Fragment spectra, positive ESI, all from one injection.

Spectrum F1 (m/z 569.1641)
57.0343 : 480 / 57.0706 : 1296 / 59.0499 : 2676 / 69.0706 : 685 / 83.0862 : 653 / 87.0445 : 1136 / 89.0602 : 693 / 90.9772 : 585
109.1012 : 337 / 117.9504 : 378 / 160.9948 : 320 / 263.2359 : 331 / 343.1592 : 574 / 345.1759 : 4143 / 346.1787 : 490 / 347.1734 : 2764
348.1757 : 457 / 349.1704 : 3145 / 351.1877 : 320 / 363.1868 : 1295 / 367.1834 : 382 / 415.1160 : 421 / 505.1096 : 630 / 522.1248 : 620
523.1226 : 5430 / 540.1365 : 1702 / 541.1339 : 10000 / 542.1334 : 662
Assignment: Mass differences fit C2H4 to 541.1339. By mass alone: 89.0602 C4H9O2+, 87.0445 C4H7O2+, 83.0862 C6H11+, 69.0706 C5H9+. No confident formula. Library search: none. It comes off at 39.0 min.

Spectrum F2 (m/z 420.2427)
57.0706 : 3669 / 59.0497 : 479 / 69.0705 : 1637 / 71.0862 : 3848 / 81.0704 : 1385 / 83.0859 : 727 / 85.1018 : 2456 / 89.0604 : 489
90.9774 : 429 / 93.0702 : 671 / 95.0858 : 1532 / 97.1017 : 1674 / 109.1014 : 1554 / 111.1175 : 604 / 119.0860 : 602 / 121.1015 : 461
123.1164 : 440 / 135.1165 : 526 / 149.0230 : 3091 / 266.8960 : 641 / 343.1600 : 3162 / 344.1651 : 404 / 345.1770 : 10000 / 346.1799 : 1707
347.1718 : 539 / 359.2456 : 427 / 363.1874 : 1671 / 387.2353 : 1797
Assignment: By mass alone: 119.0860 C9H11+, 111.1175 C8H15+, 109.1014 C8H13+, 97.1017 C7H13+, 95.0858 C7H11+, 93.0702 C7H9+, 85.1018 C6H13+, 83.0859 C6H11+, 81.0704 C6H9+, 71.0862 C5H11+, 69.0705 C5H9+. No confident formula. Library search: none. It comes off at 39.0 min.

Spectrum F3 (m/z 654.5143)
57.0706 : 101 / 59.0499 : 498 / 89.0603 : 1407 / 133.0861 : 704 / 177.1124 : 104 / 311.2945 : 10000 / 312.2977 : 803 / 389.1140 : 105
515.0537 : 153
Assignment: Likely CCCCCCCCCCCCCCCCCC(=O)OCCOCCOCCOCCOCCOCCOCCOCCO or a close isomer (C34H68O10, [M+NH4]+). Class: Fatty Acyls. Estimated probability 0.74. It comes off at 38.4 min.
Peak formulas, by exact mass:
  59.0499 C3H7O+
  311.2945 C20H39O2+
Possible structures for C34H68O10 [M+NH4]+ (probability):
  CCCCCCCCCCCCCCCCCC(=O)OCCOCCOCCOCCOCCOCCOCCOCCO: 0.74
  none of these: 0.26

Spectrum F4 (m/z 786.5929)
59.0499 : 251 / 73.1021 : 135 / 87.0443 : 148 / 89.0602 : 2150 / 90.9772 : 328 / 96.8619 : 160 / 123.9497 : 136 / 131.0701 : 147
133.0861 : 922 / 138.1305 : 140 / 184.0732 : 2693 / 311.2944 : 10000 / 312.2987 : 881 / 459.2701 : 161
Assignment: [M+NH4]+ of C40H80O13; a weak lead is CCCCCCCCCCCCCCCCCC(=O)OCCOCCOCCOCCOCCOCCOCCOCCOCCOCCOCCO or something close to it. Estimated probability 0.66. It comes off at 38.6 min.
Peak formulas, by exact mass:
  89.0602 C4H9O2+
  133.0861 C6H13O3+
  184.0732 C9H12O4+•
  311.2944 C20H39O2+
Possible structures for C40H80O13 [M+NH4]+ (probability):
  CCCCCCCCCCCCCCCCCC(=O)OCCOCCOCCOCCOCCOCCOCCOCCOCCOCCOCCO: 0.66
  none of these: 0.34

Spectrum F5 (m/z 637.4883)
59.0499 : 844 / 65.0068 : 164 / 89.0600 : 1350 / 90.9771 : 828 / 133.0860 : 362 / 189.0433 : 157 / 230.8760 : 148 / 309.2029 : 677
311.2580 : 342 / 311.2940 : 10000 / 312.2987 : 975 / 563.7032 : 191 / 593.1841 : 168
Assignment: The ion is C34H69O10+. It comes off at 38.5 min.

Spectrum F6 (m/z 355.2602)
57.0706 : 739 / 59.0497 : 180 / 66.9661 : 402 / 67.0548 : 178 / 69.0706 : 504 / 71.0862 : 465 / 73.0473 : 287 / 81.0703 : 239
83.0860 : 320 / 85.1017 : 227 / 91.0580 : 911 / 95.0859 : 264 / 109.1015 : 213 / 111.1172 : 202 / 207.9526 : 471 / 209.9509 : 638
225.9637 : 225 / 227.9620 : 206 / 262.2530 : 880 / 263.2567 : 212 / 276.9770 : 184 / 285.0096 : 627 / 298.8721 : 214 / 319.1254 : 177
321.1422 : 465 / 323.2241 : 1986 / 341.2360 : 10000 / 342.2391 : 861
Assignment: Tentative composition C22H36NaO2+. Another ion of the same compound would help confirm this. Much of the strong signal is not assigned to this ion. It comes off at 39.0 min.

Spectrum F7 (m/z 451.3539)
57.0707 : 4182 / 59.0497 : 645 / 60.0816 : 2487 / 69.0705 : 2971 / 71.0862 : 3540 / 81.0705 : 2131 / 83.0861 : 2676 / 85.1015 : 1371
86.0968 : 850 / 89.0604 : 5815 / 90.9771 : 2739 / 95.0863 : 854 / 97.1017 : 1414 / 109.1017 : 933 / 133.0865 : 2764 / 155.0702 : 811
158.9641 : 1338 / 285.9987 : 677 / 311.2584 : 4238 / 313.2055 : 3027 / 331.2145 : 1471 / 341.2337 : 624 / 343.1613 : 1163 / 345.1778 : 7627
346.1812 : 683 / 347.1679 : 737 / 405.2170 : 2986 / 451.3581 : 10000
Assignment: By mass alone: 155.0702 C8H11O3+, 133.0865 C6H13O3+, 109.1017 C8H13+, 97.1017 C7H13+, 95.0863 C7H11+, 89.0604 C4H9O2+, 86.0968 C5H12N+, 85.1015 C6H13+, 83.0861 C6H11+, 81.0705 C6H9+, 71.0862 C5H11+, 69.0705 C5H9+, 59.0497 C3H7O+. Commonly read as 133.0865 (polyethylene glycol unit), 89.0604 (polyethylene glycol unit), though other structures fit. No confident formula. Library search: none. It comes off at 39.0 min.

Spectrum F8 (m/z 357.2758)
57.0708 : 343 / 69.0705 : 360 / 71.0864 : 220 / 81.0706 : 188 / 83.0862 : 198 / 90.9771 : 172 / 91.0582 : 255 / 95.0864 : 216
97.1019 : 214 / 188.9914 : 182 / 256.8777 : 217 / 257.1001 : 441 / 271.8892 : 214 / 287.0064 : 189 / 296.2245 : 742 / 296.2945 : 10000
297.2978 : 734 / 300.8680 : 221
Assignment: The ion is C22H38NaO2+. Another ion of the same compound would help confirm this. Much of the strong signal is not assigned to this ion. It comes off at 38.4 min.

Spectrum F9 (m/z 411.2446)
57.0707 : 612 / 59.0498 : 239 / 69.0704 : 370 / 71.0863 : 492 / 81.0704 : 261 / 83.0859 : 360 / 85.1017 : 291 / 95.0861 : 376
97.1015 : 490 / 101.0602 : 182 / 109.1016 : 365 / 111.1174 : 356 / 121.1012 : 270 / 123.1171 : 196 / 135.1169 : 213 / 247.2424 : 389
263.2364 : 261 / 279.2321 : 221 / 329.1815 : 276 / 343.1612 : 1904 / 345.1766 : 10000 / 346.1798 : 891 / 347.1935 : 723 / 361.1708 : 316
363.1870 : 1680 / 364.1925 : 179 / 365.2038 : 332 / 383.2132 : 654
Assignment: Candidate ion formulas, none certain: C26H36O2P+, score 0.09. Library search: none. It comes off at 38.9 min.

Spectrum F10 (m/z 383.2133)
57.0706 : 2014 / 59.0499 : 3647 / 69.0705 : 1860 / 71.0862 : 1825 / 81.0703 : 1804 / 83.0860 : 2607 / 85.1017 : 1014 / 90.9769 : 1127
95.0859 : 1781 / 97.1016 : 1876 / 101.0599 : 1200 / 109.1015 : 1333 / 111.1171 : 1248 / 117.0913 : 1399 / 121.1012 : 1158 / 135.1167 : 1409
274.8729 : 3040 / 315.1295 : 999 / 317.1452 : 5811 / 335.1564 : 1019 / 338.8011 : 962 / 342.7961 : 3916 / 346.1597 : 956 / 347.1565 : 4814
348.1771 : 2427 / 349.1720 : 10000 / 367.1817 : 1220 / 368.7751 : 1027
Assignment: Mass differences fit H2O + NH3 to 348.1771. By mass alone: 135.1167 C10H15+, 121.1012 C9H13+, 117.0913 C6H13O2+, 111.1171 C8H15+, 109.1015 C8H13+, 101.0599 C5H9O2+, 97.1016 C7H13+, 95.0859 C7H11+, 85.1017 C6H13+, 83.0860 C6H11+, 81.0703 C6H9+, 71.0862 C5H11+, 69.0705 C5H9+, 57.0706 C4H9+. No confident formula. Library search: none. It comes off at 38.7 min.

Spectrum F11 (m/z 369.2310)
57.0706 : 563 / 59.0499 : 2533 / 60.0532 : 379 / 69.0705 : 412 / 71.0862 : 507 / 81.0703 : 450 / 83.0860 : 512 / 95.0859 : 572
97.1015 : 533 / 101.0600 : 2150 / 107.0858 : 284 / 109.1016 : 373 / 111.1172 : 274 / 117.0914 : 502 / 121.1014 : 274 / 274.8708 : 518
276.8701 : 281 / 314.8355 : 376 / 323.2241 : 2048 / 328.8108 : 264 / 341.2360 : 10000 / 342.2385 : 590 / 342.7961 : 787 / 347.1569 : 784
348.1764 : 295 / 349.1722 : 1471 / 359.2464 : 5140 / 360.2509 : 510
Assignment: By mass alone: 117.0914 C6H13O2+, 101.0600 C5H9O2+, 97.1015 C7H13+, 95.0859 C7H11+, 83.0860 C6H11+, 71.0862 C5H11+. No confident formula. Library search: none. It comes off at 38.9 min.

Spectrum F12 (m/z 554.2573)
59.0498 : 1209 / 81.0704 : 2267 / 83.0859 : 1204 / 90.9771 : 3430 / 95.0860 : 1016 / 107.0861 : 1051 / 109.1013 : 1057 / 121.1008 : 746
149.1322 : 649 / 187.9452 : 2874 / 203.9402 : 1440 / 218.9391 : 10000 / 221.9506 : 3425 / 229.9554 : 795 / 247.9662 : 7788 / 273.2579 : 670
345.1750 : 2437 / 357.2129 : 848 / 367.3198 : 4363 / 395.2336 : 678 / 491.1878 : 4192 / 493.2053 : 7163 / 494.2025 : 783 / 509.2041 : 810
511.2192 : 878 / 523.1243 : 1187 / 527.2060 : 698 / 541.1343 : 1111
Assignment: By mass alone: 109.1013 C8H13+, 107.0861 C8H11+, 95.0860 C7H11+, 83.0859 C6H11+, 81.0704 C6H9+, 59.0498 C3H7O+. No confident formula. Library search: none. It comes off at 39.4 min.

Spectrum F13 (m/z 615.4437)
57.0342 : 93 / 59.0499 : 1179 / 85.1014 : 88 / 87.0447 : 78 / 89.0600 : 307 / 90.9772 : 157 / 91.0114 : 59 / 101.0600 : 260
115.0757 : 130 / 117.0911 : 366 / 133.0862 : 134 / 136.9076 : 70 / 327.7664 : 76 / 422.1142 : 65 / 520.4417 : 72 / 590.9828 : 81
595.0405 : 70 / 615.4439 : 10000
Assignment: By mass alone: 133.0862 C6H13O3+, 117.0911 C6H13O2+, 115.0757 C6H11O2+, 101.0600 C5H9O2+, 89.0600 C4H9O2+, 87.0447 C4H7O2+, 85.1014 C6H13+, 57.0342 C3H5O+. Commonly read as 89.0600 (polyethylene glycol unit), though other structures fit. No confident formula. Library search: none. It comes off at 38.4 min.

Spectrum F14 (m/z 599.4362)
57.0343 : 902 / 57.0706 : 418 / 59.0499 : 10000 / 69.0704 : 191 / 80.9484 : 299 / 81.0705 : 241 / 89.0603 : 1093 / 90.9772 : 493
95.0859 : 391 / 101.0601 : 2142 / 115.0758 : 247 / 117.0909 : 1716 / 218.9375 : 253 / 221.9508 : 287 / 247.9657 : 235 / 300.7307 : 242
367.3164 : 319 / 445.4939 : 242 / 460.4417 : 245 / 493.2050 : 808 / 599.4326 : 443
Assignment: [M+H]+ of C30H62O11; a weak lead is CC(O)COC(C)COC(C)COC(C)COC(C)COCC(C)OCC(C)OCC(C)OCC(C)OCC(C)O or something close to it. Class: Organooxygen compounds. Estimated probability 0.52. It comes off at 39.3 min.
Peak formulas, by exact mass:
  57.0343 C3H5O+
  57.0706 C4H9+
  59.0499 C3H7O+
  89.0603 C4H9O2+
  101.0601 C5H9O2+
  117.0909 C6H13O2+
  599.4326 C30H63O11+ precursor
Possible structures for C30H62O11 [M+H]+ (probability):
  PPG (10), CC(O)COC(C)COC(C)COC(C)COC(C)COC(C)COC(C)COC(C)COC(C)COC(C)CO: 0.30
  CC(O)COC(C)COC(C)COC(C)COC(C)COCC(C)OCC(C)OCC(C)OCC(C)OCC(C)O: 0.13
  none of these: 0.57

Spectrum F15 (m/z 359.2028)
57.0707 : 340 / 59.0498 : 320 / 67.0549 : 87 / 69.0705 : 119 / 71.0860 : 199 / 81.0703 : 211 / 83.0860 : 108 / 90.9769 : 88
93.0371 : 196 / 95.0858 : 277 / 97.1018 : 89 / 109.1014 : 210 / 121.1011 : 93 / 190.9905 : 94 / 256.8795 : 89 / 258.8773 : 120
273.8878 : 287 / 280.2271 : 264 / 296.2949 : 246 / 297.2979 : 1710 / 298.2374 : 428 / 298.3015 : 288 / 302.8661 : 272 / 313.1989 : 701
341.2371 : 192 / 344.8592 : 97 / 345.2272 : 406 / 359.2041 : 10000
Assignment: Mass differences fit CH2O2 to 313.1989. By mass alone: 121.1011 C9H13+, 109.1014 C8H13+, 97.1018 C7H13+, 95.0858 C7H11+, 83.0860 C6H11+, 81.0703 C6H9+, 71.0860 C5H11+, 69.0705 C5H9+, 67.0549 C5H7+, 59.0498 C3H7O+. No confident formula. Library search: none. It comes off at 39.1 min.

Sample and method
Sample origin: Bathymodiolus childressi
Instrument: Q Exactive
Preparation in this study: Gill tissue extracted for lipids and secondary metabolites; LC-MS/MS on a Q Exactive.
Run details: material: gill tissue
Data set: Bathymodiolus comp
MassIVE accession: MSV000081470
